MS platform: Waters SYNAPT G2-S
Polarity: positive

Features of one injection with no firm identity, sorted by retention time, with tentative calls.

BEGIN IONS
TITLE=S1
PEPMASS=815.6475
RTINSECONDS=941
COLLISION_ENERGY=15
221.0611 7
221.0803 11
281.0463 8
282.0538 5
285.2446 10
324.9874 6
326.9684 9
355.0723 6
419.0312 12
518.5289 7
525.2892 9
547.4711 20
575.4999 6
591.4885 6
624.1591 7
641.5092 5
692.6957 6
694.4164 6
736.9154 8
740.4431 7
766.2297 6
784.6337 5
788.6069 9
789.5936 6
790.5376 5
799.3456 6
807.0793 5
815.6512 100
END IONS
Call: Tentative composition C49H92KO6+. This ion alone may not settle the call.

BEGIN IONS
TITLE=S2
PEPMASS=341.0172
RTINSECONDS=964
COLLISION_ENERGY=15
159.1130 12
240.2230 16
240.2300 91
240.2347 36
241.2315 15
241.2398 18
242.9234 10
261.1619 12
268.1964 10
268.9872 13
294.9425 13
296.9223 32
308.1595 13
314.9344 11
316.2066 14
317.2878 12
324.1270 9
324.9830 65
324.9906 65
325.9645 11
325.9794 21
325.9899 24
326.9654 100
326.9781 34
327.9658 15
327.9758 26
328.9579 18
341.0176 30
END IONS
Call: Reads as inorganic or metal-containing ion. This scan alone may not settle the call. Confidence 0.78.

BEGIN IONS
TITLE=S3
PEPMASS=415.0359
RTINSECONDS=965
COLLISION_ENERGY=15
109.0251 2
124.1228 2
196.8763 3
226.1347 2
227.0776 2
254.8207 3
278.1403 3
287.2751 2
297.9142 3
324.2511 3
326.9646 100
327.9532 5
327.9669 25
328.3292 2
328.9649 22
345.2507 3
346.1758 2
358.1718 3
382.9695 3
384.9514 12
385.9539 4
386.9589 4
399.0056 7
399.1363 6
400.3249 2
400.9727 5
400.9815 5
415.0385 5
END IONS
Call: Reads as inorganic or metal-containing ion. This scan alone may not settle the call. Confidence 0.78.

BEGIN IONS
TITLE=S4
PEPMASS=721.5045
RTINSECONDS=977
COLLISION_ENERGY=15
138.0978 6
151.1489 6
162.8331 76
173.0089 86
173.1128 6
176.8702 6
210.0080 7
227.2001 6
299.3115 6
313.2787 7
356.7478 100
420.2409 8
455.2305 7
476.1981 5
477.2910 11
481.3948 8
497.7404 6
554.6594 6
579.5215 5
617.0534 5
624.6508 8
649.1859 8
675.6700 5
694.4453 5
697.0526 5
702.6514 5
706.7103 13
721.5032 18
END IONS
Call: Fragments with one fitting formula: 173.0089 C6H5O6+, 151.1489 C11H19+.

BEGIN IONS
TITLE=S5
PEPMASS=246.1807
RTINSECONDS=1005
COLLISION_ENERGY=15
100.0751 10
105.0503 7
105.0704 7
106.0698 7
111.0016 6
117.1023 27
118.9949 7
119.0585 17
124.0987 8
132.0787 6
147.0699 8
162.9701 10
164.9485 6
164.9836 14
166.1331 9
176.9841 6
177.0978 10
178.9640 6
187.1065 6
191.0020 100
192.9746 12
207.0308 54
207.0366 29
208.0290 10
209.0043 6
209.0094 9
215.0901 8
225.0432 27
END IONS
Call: Fragments with one fitting formula: 117.1023 C5H13N2O+.

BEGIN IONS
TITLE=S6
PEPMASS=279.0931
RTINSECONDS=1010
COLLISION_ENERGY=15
122.9978 2
128.0639 5
129.0663 3
141.0686 2
147.0340 2
152.0580 2
154.0762 3
171.0353 7
172.0419 3
173.0508 16
176.9832 3
179.0020 4
183.0350 8
191.0042 3
192.9791 3
201.0464 100 C12H10OP+ (C6H6 lost)
202.0497 10
203.0023 2
205.0148 3
208.0379 2
222.9724 2
247.0072 2
248.9891 19
249.9908 3
250.9694 5
265.0206 19
266.0219 3
279.0931 43 precursor
END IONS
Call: Tentatively Triphenylphosphine oxide, O=P(c1ccccc1)(c1ccccc1)c1ccccc1 (C18H15OP, [M+H]+). Likely class: Benzene and substituted derivatives. This scan alone may not settle the call. Confidence 0.70.
Ranked candidates for C18H15OP [M+H]+: Triphenylphosphine oxide, O=P(c1ccccc1)(c1ccccc1)c1ccccc1 (0.70); other (0.30)

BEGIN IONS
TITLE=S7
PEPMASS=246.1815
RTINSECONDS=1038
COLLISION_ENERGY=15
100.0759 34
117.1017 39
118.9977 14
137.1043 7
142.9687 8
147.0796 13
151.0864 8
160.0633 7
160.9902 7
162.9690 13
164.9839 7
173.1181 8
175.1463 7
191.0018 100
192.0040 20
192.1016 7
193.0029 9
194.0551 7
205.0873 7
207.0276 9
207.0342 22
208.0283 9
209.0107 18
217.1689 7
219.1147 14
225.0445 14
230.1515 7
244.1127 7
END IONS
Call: Fragments with one fitting formula: 173.1181 C9H17O3+, 117.1017 C5H13N2O+, 100.0759 C5H10NO+.

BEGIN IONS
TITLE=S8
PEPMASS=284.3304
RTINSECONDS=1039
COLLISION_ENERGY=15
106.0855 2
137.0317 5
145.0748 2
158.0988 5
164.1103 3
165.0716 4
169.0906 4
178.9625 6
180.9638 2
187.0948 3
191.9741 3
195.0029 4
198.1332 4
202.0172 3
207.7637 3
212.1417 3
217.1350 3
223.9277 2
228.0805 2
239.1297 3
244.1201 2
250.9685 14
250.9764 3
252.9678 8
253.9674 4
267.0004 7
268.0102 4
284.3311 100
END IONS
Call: Tentative composition C19H42N+.

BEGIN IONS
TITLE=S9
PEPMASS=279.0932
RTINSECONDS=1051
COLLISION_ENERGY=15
128.0628 5
129.0674 3
143.1519 2
171.0374 12
172.0382 2
173.0470 2
173.0522 10
174.0545 2
178.9655 2
183.0359 15
188.1449 2
191.0037 3
191.9990 2
201.0465 100 C12H10OP+ (C6H6 lost)
202.0488 15
205.0156 5
234.1848 1
248.9878 14
248.9965 2
249.9881 3
250.9667 2
263.1713 2
263.2135 2
265.0193 5
266.0275 2
266.9950 2
267.0208 2
279.0930 33 precursor
END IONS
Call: Tentatively Triphenylphosphine oxide, O=P(c1ccccc1)(c1ccccc1)c1ccccc1 (C18H15OP, [M+H]+). Likely class: Benzene and substituted derivatives. This scan alone may not settle the call. Confidence 0.54.
Ranked candidates for C18H15OP [M+H]+: Triphenylphosphine oxide, O=P(c1ccccc1)(c1ccccc1)c1ccccc1 (0.54); other (0.46)

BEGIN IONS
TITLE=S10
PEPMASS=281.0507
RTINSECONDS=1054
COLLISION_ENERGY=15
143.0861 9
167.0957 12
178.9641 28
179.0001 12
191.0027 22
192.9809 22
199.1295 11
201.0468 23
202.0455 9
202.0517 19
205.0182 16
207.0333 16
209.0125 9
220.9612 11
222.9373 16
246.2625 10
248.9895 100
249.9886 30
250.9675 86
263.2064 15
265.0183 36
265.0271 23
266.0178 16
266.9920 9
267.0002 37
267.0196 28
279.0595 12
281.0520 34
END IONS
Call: Unassigned.

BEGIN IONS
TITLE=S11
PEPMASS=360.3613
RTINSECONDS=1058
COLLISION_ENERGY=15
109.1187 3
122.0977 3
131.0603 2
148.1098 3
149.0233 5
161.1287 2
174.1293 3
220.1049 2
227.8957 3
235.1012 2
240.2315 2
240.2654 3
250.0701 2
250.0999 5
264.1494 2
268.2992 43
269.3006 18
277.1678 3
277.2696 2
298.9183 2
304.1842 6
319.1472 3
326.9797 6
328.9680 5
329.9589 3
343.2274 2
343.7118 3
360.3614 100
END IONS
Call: [M]+ of C25H46N; a weak lead is Cetalkonium, CCCCCCCCCCCCCCCC[N+](C)(C)Cc1ccccc1 or something close to it.

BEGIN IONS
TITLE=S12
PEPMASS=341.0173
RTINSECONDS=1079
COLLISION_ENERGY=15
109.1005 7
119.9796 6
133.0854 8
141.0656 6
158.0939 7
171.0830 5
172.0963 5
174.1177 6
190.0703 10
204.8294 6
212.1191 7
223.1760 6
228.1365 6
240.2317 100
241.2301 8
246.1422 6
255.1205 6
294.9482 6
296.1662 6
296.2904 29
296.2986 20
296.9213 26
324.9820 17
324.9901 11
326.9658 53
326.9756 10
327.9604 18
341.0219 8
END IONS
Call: Fragments with one fitting formula: 109.1005 C8H13+.

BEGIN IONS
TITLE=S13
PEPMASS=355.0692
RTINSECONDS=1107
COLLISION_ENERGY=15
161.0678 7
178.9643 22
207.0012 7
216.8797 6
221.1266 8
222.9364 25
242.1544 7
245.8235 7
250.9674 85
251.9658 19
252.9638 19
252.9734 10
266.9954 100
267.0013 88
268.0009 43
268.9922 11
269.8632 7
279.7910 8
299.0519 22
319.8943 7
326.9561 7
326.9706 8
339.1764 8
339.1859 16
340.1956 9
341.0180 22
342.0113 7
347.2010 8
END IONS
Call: Unassigned.

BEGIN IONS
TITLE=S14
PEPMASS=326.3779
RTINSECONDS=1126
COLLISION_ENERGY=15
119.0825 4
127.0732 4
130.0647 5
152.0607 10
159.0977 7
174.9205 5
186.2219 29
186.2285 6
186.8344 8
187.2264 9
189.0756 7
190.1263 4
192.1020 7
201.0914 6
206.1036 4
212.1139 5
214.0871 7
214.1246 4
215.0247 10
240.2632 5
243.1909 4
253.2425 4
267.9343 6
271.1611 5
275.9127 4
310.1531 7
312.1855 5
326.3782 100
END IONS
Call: Tentative composition C22H48N+. The spectrum may be mixed.

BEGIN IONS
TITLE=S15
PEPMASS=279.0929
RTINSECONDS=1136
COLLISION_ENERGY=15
122.9999 1
129.0730 4
133.0185 4
141.0104 1
149.8905 1
154.0752 1
154.0814 2
171.0366 10
172.0399 2
173.0471 3
173.0526 11
178.9513 1
179.1121 1
183.0369 4
185.0399 1
192.9775 1
201.0468 100 C12H10OP+ (C6H6 lost)
202.0496 15
205.0146 2
207.0328 2
207.1123 1
226.0389 1
234.1868 2
243.7662 1
248.9900 4
249.1611 1
265.0167 5
279.0931 35 precursor
END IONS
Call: Tentatively Triphenylphosphine oxide, O=P(c1ccccc1)(c1ccccc1)c1ccccc1 (C18H15OP, [M+H]+). Likely class: Benzene and substituted derivatives. This scan alone may not settle the call. Confidence 0.58.
Ranked candidates for C18H15OP [M+H]+: Triphenylphosphine oxide, O=P(c1ccccc1)(c1ccccc1)c1ccccc1 (0.58); 2-diphenylphosphanylphenol, Oc1ccccc1P(c1ccccc1)c1ccccc1 (0.04); other (0.38)

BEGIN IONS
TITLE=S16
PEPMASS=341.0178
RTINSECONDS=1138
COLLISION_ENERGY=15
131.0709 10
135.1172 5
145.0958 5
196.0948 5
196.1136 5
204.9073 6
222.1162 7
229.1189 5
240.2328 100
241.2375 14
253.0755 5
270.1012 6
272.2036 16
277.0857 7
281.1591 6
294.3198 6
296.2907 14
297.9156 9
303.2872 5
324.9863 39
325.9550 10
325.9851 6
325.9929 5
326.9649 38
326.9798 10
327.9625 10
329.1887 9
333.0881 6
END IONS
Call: Fragments with one fitting formula: 135.1172 C10H15+, 131.0709 C6H11O3+.

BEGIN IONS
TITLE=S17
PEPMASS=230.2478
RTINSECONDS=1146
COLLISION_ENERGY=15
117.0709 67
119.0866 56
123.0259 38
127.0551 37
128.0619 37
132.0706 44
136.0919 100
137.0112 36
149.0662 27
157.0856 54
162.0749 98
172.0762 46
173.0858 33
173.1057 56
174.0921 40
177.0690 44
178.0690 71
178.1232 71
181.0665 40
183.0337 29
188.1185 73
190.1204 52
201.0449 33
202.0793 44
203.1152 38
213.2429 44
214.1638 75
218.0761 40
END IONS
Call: Tentative composition C14H32NO+. This scan alone may not settle the call. Some main peaks are unassigned, so the spectrum may be mixed.

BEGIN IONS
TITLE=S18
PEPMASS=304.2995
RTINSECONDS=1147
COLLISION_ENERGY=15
107.0837 2
110.8929 2
122.0982 3
125.0609 3
137.0957 2
161.0804 3
176.8433 2
190.0846 3
206.1157 3
208.0348 2
211.9237 3
212.2376 94 C14H30N+ (C7H8 lost)
213.2409 20
222.9313 3
230.1519 3
246.1472 3
250.9669 7
257.2564 3
258.1580 2
262.1787 12
265.0216 3
266.9939 5
267.0036 4
272.1627 7
280.1717 3
289.6978 3
290.1726 3
304.2996 100 precursor
END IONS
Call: [M]+ of C21H38N; a weak lead is Benzododecinium, CCCCCCCCCCCC[N+](C)(C)Cc1ccccc1 or something close to it. Likely class: Benzene and substituted derivatives. This scan alone may not settle the call. Confidence 0.63.
Ranked candidates for C21H38N [M]+: Benzododecinium, CCCCCCCCCCCC[N+](C)(C)Cc1ccccc1 (0.32); other (0.68)

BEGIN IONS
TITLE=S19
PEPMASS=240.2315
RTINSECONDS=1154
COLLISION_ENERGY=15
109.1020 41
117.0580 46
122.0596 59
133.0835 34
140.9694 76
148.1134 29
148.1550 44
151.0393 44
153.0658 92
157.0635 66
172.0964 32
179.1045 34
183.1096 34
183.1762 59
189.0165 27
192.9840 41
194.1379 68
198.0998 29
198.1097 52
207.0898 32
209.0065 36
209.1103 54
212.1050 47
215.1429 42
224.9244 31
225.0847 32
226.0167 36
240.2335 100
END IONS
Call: Tentative composition C15H30NO+. Some main peaks are unassigned, so the spectrum may be mixed. The spectrum may be mixed.
